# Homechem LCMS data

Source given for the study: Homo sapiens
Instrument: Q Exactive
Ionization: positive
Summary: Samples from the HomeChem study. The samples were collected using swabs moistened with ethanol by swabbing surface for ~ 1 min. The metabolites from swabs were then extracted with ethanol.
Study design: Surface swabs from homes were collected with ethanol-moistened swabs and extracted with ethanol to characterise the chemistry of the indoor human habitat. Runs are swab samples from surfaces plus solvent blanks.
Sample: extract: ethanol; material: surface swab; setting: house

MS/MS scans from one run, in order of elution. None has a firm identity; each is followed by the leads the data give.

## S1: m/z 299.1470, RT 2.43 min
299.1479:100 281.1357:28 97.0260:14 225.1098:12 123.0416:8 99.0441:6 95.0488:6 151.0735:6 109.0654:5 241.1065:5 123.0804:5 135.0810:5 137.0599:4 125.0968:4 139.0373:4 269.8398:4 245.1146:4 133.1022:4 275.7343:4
Ion formula probably C13H24NaO6+.
Fragment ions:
- m/z 299.1479 C13H24NaO6+ (precursor)
- m/z 281.1357 C13H22NaO5+
- m/z 225.1098 C10H18NaO4+
- m/z 151.0735 C7H12NaO2+
- m/z 139.0373 C5H8NaO3+
- m/z 137.0599 C8H9O2+
- m/z 135.0810 C9H11O+
- m/z 133.1022 C10H13+
- m/z 125.0968 C8H13O+
- m/z 123.0804 C8H11O+
- m/z 123.0416 C5H8NaO2+
- m/z 109.0654 C7H9O+
- m/z 99.0441 C5H7O2+
- m/z 97.0260 C3H6NaO2+
- m/z 95.0488 C6H7O+

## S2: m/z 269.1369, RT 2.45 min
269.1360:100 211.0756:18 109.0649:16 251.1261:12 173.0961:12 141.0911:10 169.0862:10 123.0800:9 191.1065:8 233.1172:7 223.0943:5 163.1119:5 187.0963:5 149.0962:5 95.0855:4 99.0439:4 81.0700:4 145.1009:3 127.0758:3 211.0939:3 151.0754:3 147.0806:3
Mass differences fit H2O to 251.1261, C2H6O to 223.0943, C6H10O4 to 123.0800. Small ions: 163.1119 C11H15O+, 149.0962 C10H13O+, 145.1009 C11H13+, 141.0911 C8H13O2+, 127.0758 C7H11O2+, 109.0649 C7H9O+, 95.0855 C7H11+, 81.0700 C6H9+.

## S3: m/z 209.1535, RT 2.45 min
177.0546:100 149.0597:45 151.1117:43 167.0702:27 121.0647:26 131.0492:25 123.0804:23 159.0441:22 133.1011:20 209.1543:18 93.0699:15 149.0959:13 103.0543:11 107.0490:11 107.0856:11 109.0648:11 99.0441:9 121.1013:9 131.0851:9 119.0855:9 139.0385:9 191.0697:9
The ion is C13H21O2+.

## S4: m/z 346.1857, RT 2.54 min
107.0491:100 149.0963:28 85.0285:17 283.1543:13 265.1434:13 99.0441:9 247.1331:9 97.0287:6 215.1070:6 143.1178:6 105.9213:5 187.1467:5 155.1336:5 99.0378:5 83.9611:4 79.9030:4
[M+NH4]+ of C16H24O7; a weak lead is Rhododendrin, CC(CCc1ccc(O)cc1)OC1OC(CO)C(O)C(O)C1O or something close to it.
Chance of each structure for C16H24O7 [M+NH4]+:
- 56% Rhododendrin, CC(CCc1ccc(O)cc1)OC1OC(CO)C(O)C(O)C1O
- 12% CC(O)CCc1ccc(OC2OC(CO)C(O)C(O)C2O)cc1
- 32% none of these
Fragment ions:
- m/z 283.1543 C15H23O5+
- m/z 265.1434 C15H21O4+
- m/z 247.1331 C15H19O3+
- m/z 215.1070 C14H15O2+
- m/z 149.0963 C10H13O+
- m/z 107.0491 C7H7O+
- m/z 99.0441 C5H7O2+
- m/z 97.0287 C5H5O2+
- m/z 85.0285 C4H5O2+

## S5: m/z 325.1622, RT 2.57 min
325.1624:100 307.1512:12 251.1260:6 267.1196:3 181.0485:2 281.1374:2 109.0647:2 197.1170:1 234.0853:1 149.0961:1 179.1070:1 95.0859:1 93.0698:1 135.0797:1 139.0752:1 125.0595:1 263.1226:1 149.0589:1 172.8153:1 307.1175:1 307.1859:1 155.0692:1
Ion formula probably C15H26NaO6+.
Chance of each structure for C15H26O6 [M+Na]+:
- 10% CC(=O)CC1OCC(CC2OC2C(C)C(C)O)C(O)C1O
- 90% none of these
Fragment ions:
- m/z 325.1624 C15H26NaO6+ (precursor)
- m/z 307.1512 C15H24NaO5+
- m/z 267.1196 C12H20NaO5+
- m/z 251.1260 C12H20NaO4+
- m/z 197.1170 C11H17O3+
- m/z 179.1070 C11H15O2+
- m/z 149.0961 C10H13O+
- m/z 149.0589 C9H9O2+
- m/z 139.0752 C8H11O2+
- m/z 135.0797 C9H11O+
- m/z 125.0595 C7H9O2+
- m/z 109.0647 C7H9O+
- m/z 95.0859 C7H11+
- m/z 93.0698 C7H9+

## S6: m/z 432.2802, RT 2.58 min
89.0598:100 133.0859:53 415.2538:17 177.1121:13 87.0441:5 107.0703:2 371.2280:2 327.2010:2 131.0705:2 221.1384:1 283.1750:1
[M+NH4]+ of C18H38O10, probably Nonaethylene glycol, OCCOCCOCCOCCOCCOCCOCCOCCOCCO. Class: Organooxygen compounds.
Chance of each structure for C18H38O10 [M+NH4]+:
- 88% Nonaethylene glycol, OCCOCCOCCOCCOCCOCCOCCOCCOCCO
- 12% none of these
Fragment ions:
- m/z 415.2538 C18H39O10+
- m/z 177.1121 C8H17O4+ from *CCOCCOCCOCCO
- m/z 133.0859 C6H13O3+ from *CCOCCOCCO
- m/z 89.0598 C4H9O2+ from *CCOCCO
- m/z 87.0441 C4H7O2+

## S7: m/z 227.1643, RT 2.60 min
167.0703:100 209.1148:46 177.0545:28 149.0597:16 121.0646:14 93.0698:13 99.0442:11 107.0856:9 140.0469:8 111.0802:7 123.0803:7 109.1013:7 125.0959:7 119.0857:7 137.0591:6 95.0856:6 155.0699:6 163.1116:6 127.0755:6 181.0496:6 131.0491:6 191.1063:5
The ion is C13H23O3+. A better scan would help confirm this. Much of the strong signal is not assigned to this ion.

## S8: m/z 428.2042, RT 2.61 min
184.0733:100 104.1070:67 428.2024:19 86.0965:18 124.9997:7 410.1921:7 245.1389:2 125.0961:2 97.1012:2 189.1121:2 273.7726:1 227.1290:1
Probably LPC 9:1;O2, C17H34NO9P, as [M+H]+.
Fragment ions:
- m/z 428.2024 C17H35NO9P+ (precursor)
- m/z 410.1921 C17H33NO8P+
- m/z 184.0733 C5H15NO4P+
- m/z 124.9997 C2H6O4P+
- m/z 104.1070 C5H14NO+
- m/z 86.0965 C5H12N+

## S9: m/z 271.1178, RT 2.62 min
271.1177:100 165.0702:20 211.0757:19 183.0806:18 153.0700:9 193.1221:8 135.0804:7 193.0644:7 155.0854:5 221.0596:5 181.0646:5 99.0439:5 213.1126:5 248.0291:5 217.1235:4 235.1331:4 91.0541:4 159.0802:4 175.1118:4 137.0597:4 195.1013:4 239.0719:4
Ion formula probably C13H19O6+. Another ion of the same compound would help confirm this.

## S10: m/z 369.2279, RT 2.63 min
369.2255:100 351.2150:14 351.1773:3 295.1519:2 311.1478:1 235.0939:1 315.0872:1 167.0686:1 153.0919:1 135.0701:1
Ion formula probably C20H33O6+. A better scan would help confirm this.
Chance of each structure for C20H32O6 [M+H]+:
- 15% Picronolide, CCC1OC(=O)C(C)C(=O)C(C)C(O)C(C)CC(C)C(=O)C=CC1(C)O
- 7% CCC1OC(=O)C(C)C(=O)C(C)C(O)C(C)(O)CC(C)C(=O)C=CC1C
- 6% CCC1OC(=O)C(C)C(=O)C(C)C2OC(O)(C=CC1(C)O)C(C)CC2C
- 72% none of these
Fragment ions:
- m/z 369.2255 C20H33O6+ (precursor)
- m/z 351.2150 C20H31O5+
- m/z 311.1478 C16H23O6+
- m/z 153.0919 C9H13O2+

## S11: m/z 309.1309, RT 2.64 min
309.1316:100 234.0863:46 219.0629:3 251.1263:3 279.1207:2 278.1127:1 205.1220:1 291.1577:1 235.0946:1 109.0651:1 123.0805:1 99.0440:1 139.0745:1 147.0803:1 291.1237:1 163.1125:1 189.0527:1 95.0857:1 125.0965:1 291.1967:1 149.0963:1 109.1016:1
[M+Na]+ of C14H22O6; best candidate, uncertain: COc1cc(CCCO)cc(OC)c1OC(CO)CO. Class: Benzene and substituted derivatives.
Chance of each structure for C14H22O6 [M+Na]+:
- 51% COc1cc(CCCO)cc(OC)c1OC(CO)CO
- 49% none of these
Fragment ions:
- m/z 309.1316 C14H22NaO6+ (precursor)
- m/z 251.1263 C12H20NaO4+
- m/z 234.0863 C11H15NaO4+•
- m/z 219.0629 C10H12NaO4+

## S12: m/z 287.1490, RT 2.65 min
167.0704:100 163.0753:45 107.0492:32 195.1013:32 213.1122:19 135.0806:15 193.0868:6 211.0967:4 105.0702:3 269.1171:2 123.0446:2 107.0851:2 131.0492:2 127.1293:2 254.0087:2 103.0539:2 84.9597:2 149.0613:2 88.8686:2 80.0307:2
[M+H]+ of C14H22O6; best candidate, uncertain: COc1cc(CCCO)cc(OC)c1OC(CO)CO. Class: Benzene and substituted derivatives.
Chance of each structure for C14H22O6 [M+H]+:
- 68% COc1cc(CCCO)cc(OC)c1OC(CO)CO
- 32% none of these
Fragment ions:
- m/z 213.1122 C11H17O4+
- m/z 195.1013 C11H15O3+
- m/z 193.0868 C11H13O3+
- m/z 167.0704 C9H11O3+
- m/z 135.0806 C9H11O+
- m/z 107.0492 C7H7O+

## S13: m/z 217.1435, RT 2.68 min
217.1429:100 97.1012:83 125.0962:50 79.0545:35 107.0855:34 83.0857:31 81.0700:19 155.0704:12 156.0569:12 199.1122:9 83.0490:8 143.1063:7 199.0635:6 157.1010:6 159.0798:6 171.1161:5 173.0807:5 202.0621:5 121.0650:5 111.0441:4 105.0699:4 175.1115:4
Tentatively the lipid MG 8:0;O (C11H22O5, [M+H-H2O]+).
Fragment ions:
- m/z 217.1429 C11H21O4+ (precursor)
- m/z 173.0807 C8H13O4+
- m/z 155.0704 C8H11O3+
- m/z 143.1063 C8H15O2+
- m/z 125.0962 C8H13O+
- m/z 121.0650 C8H9O+
- m/z 111.0441 C6H7O2+
- m/z 107.0855 C8H11+
- m/z 105.0699 C8H9+
- m/z 97.1012 C7H13+
- m/z 83.0857 C6H11+
- m/z 83.0490 C5H7O+
- m/z 81.0700 C6H9+
- m/z 79.0545 C6H7+

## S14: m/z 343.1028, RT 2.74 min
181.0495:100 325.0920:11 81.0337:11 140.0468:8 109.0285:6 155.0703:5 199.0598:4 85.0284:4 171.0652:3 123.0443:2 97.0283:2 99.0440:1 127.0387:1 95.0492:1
[M+H-H2O]+ of C15H20O10; a weak lead is COc1cc(C(=O)OCC2OC(O)C(O)C(O)C2O)cc(OC)c1O or something close to it. Class: Tannins.
Chance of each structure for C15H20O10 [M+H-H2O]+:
- 59% COc1cc(C(=O)OCC2OC(O)C(O)C(O)C2O)cc(OC)c1O
- 5% Benzoic acid + 1O, 2MeO, O-Hex, COc1cc(C(=O)OC2OC(CO)C(O)C(O)C2O)cc(OC)c1O
- 36% none of these
Fragment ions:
- m/z 325.0920 C15H17O8+
- m/z 181.0495 C9H9O4+
- m/z 155.0703 C8H11O3+
- m/z 109.0285 C6H5O2+
- m/z 81.0337 C5H5O+

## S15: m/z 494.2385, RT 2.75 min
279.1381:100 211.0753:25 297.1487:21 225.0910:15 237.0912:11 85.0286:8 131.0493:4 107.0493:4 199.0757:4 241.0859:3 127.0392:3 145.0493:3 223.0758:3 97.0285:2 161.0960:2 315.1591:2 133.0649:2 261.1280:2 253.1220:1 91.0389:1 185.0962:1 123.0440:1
Ion C25H36NO9+, likely [M+NH4]+ of C25H32O9; structure open. Much of the strong signal is not assigned to this ion.
